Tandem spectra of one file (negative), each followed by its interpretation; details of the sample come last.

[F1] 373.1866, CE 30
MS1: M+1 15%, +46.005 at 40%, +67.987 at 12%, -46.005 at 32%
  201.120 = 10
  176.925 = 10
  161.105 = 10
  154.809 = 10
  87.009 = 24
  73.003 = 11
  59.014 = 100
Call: Ion formula probably C18H29O8-. Elutes at 3.3 min.
Assigned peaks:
87.009: C3H3O3-
59.014: C2H3O2-

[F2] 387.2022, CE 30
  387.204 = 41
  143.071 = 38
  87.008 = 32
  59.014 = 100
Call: Ion formula probably C19H31O8-. The spectrum may be mixed. Elutes at 3.3 min.
Assigned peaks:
387.204: precursor
143.071: C7H11O3-
87.008: C3H3O3-
59.014: C2H3O2-

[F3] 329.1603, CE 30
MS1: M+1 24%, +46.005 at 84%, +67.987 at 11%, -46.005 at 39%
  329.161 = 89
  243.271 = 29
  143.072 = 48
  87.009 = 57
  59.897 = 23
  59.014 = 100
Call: Ion formula probably C16H25O7-. A better scan would help confirm this. Elutes at 3.3 min.
Assigned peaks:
329.161: precursor
143.072: C7H11O3-
87.009: C3H3O3-
59.014: C2H3O2-

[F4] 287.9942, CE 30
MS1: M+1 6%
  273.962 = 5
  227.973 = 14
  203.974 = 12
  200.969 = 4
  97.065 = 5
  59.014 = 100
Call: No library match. Tentative formulas, best first: C8H8N3O5P2- 0.55; C6H11NO8PS- 0.11. The first would be C8H9N3O5P2 as [M-H]-. Assuming C8H8N3O5P2-: main product ions: 227.973 C6H4N3O3P2-, 203.974 C4H4N3O3P2-, 59.014 C2H3O2-. Neutral losses: C2H4O2 to 227.973. Elutes at 3.3 min.

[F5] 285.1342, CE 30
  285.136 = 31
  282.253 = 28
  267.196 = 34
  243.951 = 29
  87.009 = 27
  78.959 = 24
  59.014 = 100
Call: Ion formula C14H21O6-; adduct and structure open. A better scan would help confirm this. The spectrum may be mixed. Elutes at 3.3 min.
Assigned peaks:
285.136: precursor
87.009: C3H3O3-
59.014: C2H3O2-

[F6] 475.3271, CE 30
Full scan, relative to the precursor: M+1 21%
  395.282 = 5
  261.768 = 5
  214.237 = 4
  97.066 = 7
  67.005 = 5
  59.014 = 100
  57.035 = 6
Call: Ion formula probably C25H47O8-. A better scan would help confirm this. Elutes at 3.3 min.
Assigned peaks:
97.066: C6H9O-
59.014: C2H3O2-
57.035: C3H5O-

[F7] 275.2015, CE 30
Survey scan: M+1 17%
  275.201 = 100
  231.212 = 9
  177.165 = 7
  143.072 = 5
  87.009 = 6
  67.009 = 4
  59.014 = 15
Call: Ion C18H27O2-, likely [M-H]- of C18H28O2; structure open. Likely class: Fatty Acyls. Elutes at 3.3 min.
Assigned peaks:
275.201: precursor
231.212: C17H27- (CO2 lost)
177.165: C13H21- (C5H6O2 lost)
59.014: C2H3O2-

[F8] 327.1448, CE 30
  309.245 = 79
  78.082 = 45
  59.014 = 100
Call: Ion formula probably C16H23O7-. The spectrum may be mixed. Elutes at 3.3 min.

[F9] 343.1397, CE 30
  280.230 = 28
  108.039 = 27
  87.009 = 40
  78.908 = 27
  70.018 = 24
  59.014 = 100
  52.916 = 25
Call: Ion formula C16H23O8-; adduct and structure open. A better scan would help confirm this. The spectrum may be mixed. Elutes at 3.3 min.
Assigned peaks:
87.009: C3H3O3-
59.014: C2H3O2-

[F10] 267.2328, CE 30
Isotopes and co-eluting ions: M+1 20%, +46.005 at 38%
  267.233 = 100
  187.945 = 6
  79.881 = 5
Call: Ion formula probably C17H31O2-. This ion alone may not settle the call. Elutes at 3.3 min.

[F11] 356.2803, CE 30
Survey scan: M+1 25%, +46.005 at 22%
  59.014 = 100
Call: Ion C20H38NO4-, likely [M-H]- of C20H39NO4; structure open. Elutes at 3.3 min.
Assigned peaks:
59.014: C2H3O2-

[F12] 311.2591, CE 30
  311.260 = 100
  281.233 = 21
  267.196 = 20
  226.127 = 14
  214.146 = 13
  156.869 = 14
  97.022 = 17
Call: Ion formula probably C19H35O3-. A better scan would help confirm this. The spectrum may be mixed. Elutes at 3.3 min.

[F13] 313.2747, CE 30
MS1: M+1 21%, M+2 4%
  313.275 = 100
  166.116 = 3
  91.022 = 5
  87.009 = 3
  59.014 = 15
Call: Ion formula probably C19H37O3-. A better scan would help confirm this. Elutes at 3.3 min.
Assigned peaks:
313.275: precursor
87.009: C3H3O3-
59.014: C2H3O2-

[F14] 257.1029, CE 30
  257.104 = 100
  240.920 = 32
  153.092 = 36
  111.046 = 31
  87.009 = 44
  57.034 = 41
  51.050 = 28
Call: Ion formula probably C12H17O6-. The spectrum may be mixed. Elutes at 3.3 min.
Assigned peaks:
257.104: precursor
153.092: C9H13O2-
87.009: C3H3O3-
57.034: C3H5O-

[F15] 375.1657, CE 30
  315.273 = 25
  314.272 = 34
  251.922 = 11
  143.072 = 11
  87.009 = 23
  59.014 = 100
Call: Ion formula C17H27O9-; adduct and structure open. A better scan would help confirm this. The spectrum may be mixed. Elutes at 3.3 min.
Assigned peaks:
143.072: C7H11O3-
87.009: C3H3O3-
59.014: C2H3O2-

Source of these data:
Source: Caenorhabditis elegans
Acquired on: Thermo Orbitrap ID-X Tribrid
Study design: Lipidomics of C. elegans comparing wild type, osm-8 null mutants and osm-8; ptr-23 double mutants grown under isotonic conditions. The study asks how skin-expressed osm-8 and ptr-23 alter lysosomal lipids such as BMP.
This injection: method: negative mode lipidomics, C18; medium: NGM plates with OP50, 51 mM NaCl; time: day 1 adult; material: whole worms (day 1 adults); genotype: wild type
Project: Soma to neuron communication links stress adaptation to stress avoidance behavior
